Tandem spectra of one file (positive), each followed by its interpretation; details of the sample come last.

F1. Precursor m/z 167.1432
strong (>30%): 167.143 [C11H19O+ precursor] 149.133 [C11H17+] 84.960
medium (5-30%): 123.117 [C9H15+] 121.101 120.981 111.081 [C7H11O+] 109.101 [C8H13+] 107.086 [C8H11+] 102.970 97.065 [C6H9O+] 95.086 [C7H11+] 93.070 [C7H9+] 83.086 [C6H11+] 83.049 [C5H7O+] 81.070 [C6H9+] 79.055 [C6H7+]
weak (<5%): 143.997
Composition C11H19O+; not identified further. Observed at 8.7 min.

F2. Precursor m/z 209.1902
strong (>30%): 209.190 [C14H25O+ precursor] 191.179 [C14H23+] 135.970 135.117 [C10H15+] 121.101 117.960 109.101 [C8H13+] 107.086 [C8H11+] 95.086 [C7H11+] 93.070 [C7H9+] 83.086 [C6H11+] 81.070 [C6H9+]
medium (5-30%): 149.133 [C11H17+] 118.967 97.101 [C7H13+] 97.065 [C6H9O+] 84.960 79.054 [C6H7+]
Composition C14H25O+; not identified further. Observed at 8.7 min.

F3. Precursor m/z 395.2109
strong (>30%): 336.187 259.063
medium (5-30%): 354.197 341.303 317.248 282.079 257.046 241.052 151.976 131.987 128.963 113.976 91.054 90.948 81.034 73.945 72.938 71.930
Fragments with one fitting formula: 91.054 C7H7+, 81.034 C5H5O+. Observed at 8.7 min.

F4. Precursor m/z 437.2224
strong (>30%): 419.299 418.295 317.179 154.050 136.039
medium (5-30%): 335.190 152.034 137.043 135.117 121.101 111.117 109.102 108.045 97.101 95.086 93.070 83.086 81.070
Fragments with one fitting formula: 154.050 C7H8NO3+, 135.117 C10H15+, 111.117 C8H15+, 109.102 C8H13+, 108.045 C6H6NO+, 97.101 C7H13+, 95.086 C7H11+, 93.070 C7H9+, 83.086 C6H11+, 81.070 C6H9+. Observed at 8.8 min.

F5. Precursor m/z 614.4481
strong (>30%): 103.039 [C4H7O3+] 89.060 [C4H9O2+]
medium (5-30%): 257.250 191.092 [C8H15O5+] 147.065 [C6H11O4+] 133.086 [C6H13O3+] 117.091 [C6H13O2+] 103.075 [C5H11O2+] 87.044 [C4H7O2+] 85.101 [C6H13+] 73.065 [C4H9O+] 71.086 [C5H11+]
weak (<5%): 213.222 207.123 150.845 147.101 [C7H15O3+] 131.070 97.101 [C7H13+]
[M+NH4]+ of C30H60O11; a weak lead is CCCCCCCCCCCCOCCOCCOCCOCCOCCOCCOCCOCCOCC(=O)O or something close to it. Observed at 8.8 min.
Ranked candidates for C30H60O11 [M+NH4]+: 50% CCCCCCCCCCCCOCCOCCOCCOCCOCCOCCOCCOCCOCC(=O)O | 50% not listed

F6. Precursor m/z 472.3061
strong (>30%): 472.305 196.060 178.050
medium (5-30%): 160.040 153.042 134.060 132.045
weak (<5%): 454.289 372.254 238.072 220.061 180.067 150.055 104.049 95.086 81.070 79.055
Tentative formulas, best first: C28H42NO5+ (90% of fragment height). If C28H42NO5+: main product ions: 196.060 C9H10NO4+, 178.050 C9H8NO3+, 160.040 C9H6NO2+, 134.060 C8H8NO+, 132.045 C8H6NO+, 104.049 C7H6N+, 95.086 C7H11+. Observed at 8.9 min.

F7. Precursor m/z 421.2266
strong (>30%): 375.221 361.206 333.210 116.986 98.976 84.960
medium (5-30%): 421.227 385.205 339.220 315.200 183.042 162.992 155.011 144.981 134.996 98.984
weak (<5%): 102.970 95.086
Tentative formulas, best first: C20H39O5P2+ (70% of fragment height). Precursor loses CH2O2 to 375.221, C2H4O2 to 361.206. Observed at 8.9 min.

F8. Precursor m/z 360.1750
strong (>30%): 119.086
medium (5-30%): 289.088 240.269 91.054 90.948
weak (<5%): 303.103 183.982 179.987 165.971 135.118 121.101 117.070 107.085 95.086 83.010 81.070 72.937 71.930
Fragments with one fitting formula: 119.086 C9H11+, 91.054 C7H7+. Observed at 8.9 min.

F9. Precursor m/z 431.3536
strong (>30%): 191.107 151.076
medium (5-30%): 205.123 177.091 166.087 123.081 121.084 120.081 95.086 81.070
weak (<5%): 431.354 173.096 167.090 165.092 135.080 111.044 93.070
Tentative formulas, best first: C28H47O3+ (66% of fragment height). If C28H47O3+: fragment formulas: 205.123 C13H17O2+, 191.107 C12H15O2+, 177.091 C11H13O2+, 165.092 C10H13O2+, 151.076 C9H11O2+, 123.081 C8H11O+, 95.086 C7H11+, 81.070 C6H9+. Observed at 8.9 min.

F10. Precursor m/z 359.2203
strong (>30%): 359.219 [C20H32NaO4+ precursor]
weak (<5%): 190.129 188.114 162.136 161.132 [C12H17+] 160.120 148.121 133.102 [C10H13+] 121.101 116.986 109.028 [C6H5O2+] 107.086 [C8H11+] 105.070 [C8H9+] 95.085 [C7H11+] 93.070 [C7H9+] 88.076 81.070 [C6H9+] 81.034 [C5H5O+]
Tentatively the lipid FA 18:4;O2 ethyl ester (C20H32O4, [M+Na]+). Another ion of the same compound would help confirm this. Observed at 9.0 min.

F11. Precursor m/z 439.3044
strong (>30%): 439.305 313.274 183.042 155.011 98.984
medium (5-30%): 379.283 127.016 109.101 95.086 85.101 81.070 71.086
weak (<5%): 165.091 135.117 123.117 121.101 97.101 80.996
Precursor loses C2H4O2 to 379.283. Fragments with one fitting formula: 109.101 C8H13+, 95.086 C7H11+, 85.101 C6H13+, 81.070 C6H9+, 71.086 C5H11+. Observed at 9.1 min.

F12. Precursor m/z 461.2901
strong (>30%): 461.288 [C27H41O6+ precursor] 165.091 [C10H13O2+]
medium (5-30%): 443.352 401.266 205.122 [C13H17O2+] 177.092 [C11H13O2+] 163.112 [C11H15O+] 149.096 [C10H13O+] 137.097 [C9H13O+] 123.117 [C9H15+] 119.086 [C9H11+] 109.101 [C8H13+] 95.086 [C7H11+] 81.070 [C6H9+]
weak (<5%): 191.107 135.117 121.101 83.086 [C6H11+]
Ion formula probably C27H41O6+. This spectrum alone may not be enough to confirm it. Observed at 9.3 min.

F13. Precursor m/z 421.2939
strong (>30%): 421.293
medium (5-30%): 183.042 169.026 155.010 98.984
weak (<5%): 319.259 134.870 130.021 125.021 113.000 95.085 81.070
Fragments with one fitting formula: 95.085 C7H11+, 81.070 C6H9+. Observed at 9.6 min.

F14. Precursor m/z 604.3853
strong (>30%): 263.164 [C16H23O3+ (*CCOC(=O)CCc1cc(C)c(O)c(C(C)(C)C)c1)] 207.102 [C12H15O3+] 177.128 [C12H17O+ (*Cc1cc(C)c(O)c(C(C)(C)C)c1)]
medium (5-30%): 219.138 [C14H19O2+ (*C(=O)CCc1cc(C)c(O)c(C(C)(C)C)c1)] 163.076 [C10H11O2+] 121.065 [C8H9O+] 87.044 [C4H7O2+]
weak (<5%): 161.096 [C11H13O+]
[M+NH4]+ of C34H50O8, probably Cc1cc(CCC(=O)OCCOCCOCCOC(=O)CCc2cc(C)c(O)c(C(C)(C)C)c2)cc(C(C)(C)C)c1O. Observed at 9.6 min.
Ranked candidates for C34H50O8 [M+NH4]+: 85% Cc1cc(CCC(=O)OCCOCCOCCOC(=O)CCc2cc(C)c(O)c(C(C)(C)C)c2)cc(C(C)(C)C)c1O | 15% not listed

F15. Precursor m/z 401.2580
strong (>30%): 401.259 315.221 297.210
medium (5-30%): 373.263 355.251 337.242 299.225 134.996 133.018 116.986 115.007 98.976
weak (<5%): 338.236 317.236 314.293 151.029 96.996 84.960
Tentative formulas, best first: C19H37N4O3S+ (54% of fragment height). Observed at 9.7 min.

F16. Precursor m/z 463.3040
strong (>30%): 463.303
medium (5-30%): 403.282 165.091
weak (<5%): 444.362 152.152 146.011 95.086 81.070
Tentative formulas, best first: C25H44NaO6+ (71% of fragment height). Precursor loses C2H4O2 to 403.282. Fragments with one fitting formula: 95.086 C7H11+, 81.070 C6H9+. Observed at 9.7 min.

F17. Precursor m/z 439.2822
strong (>30%): 439.282 [C26H40NaO4+ precursor]
medium (5-30%): 337.205 275.198 [C16H28NaO2+] 121.102 109.102 [C8H13+] 107.086 [C8H11+] 98.975 95.086 [C7H11+] 81.070 [C6H9+]
weak (<5%): 333.213 286.867 276.201 275.171 134.996 133.101 [C10H13+] 119.086 [C9H11+] 116.986 93.070 [C7H9+]
Ion formula probably C26H40NaO4+. Observed at 9.7 min.

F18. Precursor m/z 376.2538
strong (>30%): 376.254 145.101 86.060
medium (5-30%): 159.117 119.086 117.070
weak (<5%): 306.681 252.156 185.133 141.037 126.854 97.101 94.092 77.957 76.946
Fragments with one fitting formula: 159.117 C12H15+, 145.101 C11H13+, 119.086 C9H11+, 117.070 C9H9+, 97.101 C7H13+, 86.060 C4H8NO+. Observed at 9.7 min.

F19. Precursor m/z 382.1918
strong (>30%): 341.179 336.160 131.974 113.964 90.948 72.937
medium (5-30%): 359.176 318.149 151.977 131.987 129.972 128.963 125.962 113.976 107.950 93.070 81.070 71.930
Likely iron adduct ion: FeC18H34N2O3+. Observed at 9.8 min.

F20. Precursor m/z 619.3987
strong (>30%): 619.400 [C39H55O6+ precursor] 163.039 [C9H7O3+]
medium (5-30%): 265.790 177.164 [C13H21+] 175.148 [C13H19+] 157.170 147.117 [C11H15+] 135.117 [C10H15+] 135.045 [C8H7O2+] 133.101 [C10H13+] 121.102 119.086 [C9H11+] 109.101 [C8H13+] 107.086 [C8H11+] 105.070 [C8H9+] 95.086 [C7H11+] 93.070 [C7H9+] 81.070 [C6H9+]
[M+H]+ of C39H54O6; a weak lead is 3beta-O-cis-caffeoylbetulinic acid, C=C(C)C1CCC2(C(=O)O)CCC3(C)C(CCC4C5(C)CCC(OC(=O)C=Cc6ccc(O)c(O)c6)C(C)(C)C5CCC43C)C12 or something close to it. Observed at 9.8 min.
Ranked candidates for C39H54O6 [M+H]+: 15% 3beta-O-cis-caffeoylbetulinic acid, C=C(C)C1CCC2(C(=O)O)CCC3(C)C(CCC4C5(C)CCC(OC(=O)C=Cc6ccc(O)c(O)c6)C(C)(C)C5CCC43C)C12 | 85% not listed

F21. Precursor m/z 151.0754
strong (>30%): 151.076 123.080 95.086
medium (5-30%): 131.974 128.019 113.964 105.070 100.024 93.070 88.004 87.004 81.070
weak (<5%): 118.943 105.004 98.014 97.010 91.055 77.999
Composition C9H11O2+; not identified further. Possibly formed in the source. Observed at 9.9 min.

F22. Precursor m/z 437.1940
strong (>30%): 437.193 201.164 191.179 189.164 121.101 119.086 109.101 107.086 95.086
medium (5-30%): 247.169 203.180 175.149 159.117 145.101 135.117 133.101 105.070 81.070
Tentative formulas, best first: C19H34O9P+ (96% of fragment height); C24H30NaO6+ (96% of fragment height). Fragments with one fitting formula: 159.117 C12H15+, 145.101 C11H13+, 135.117 C10H15+, 133.101 C10H13+, 119.086 C9H11+, 109.101 C8H13+, 107.086 C8H11+, 105.070 C8H9+, 95.086 C7H11+, 81.070 C6H9+. Observed at 9.9 min.

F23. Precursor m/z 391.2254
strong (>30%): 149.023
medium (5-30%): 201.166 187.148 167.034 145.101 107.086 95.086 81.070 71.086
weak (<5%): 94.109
Ion formula probably C21H36KO4+. Another ion of the same compound would help confirm this. Observed at 10.0 min.

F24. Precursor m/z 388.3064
strong (>30%): 109.101 [C8H13+] 95.086 [C7H11+] 81.070 [C6H9+]
medium (5-30%): 373.187 311.257 [C19H35O3+] 273.109 251.237 [C17H31O+] 233.227 149.133 [C11H17+] 137.132 [C10H17+] 135.117 [C10H15+] 123.117 [C9H15+] 121.101 107.086 [C8H11+] 97.101 [C7H13+] 93.070 [C7H9+] 83.086 [C6H11+] 79.054 [C6H7+]
[M+NH4]+ of C21H38O5; a weak lead is 1,4r-diacetoxy-2r-hydroxy-n-heptadeca-16-ene, C=CCCCCCCCCCCCC(CC(O)COC(C)=O)OC(C)=O or something close to it. Class: Fatty Acyls. Observed at 10.0 min.
Ranked candidates for C21H38O5 [M+NH4]+: 23% 1,4r-diacetoxy-2r-hydroxy-n-heptadeca-16-ene, C=CCCCCCCCCCCCC(CC(O)COC(C)=O)OC(C)=O | 10% 1,2r-diacetoxy-4r-hydroxy-n-heptadeca-16-ene, C=CCCCCCCCCCCCC(O)CC(COC(C)=O)OC(C)=O | 6% [(2R,4R)-2-acetyloxy-1-hydroxyheptadec-16-en-4-yl] acetate, C=CCCCCCCCCCCCC(CC(CO)OC(C)=O)OC(C)=O | 61% not listed

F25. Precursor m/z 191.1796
strong (>30%): 191.179 [C14H23+ precursor] 135.117 [C10H15+] 121.101 107.086 [C8H11+] 105.963 95.086 [C7H11+]
medium (5-30%): 167.963 149.953 149.133 [C11H17+] 126.972 123.117 [C9H15+] 109.101 [C8H13+] 93.070 [C7H9+] 83.086 [C6H11+] 81.070 [C6H9+] 79.055 [C6H7+]
weak (<5%): 140.951 97.101 [C7H13+]
Composition C14H23+; not identified further. Observed at 10.1 min.

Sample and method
The study covers: Homo sapiens, Solanum lycopersicum
Mass spectrometer: Q Exactive
Sample: material: mixture of extracts; extract: 70/30 methanol/water, SPE; group: mixture percent fecal 1_fecal 2_tomato_serum: 50_0_50_0; method: C18-polar chromatography, positive mode, Q Exactive
Dataset: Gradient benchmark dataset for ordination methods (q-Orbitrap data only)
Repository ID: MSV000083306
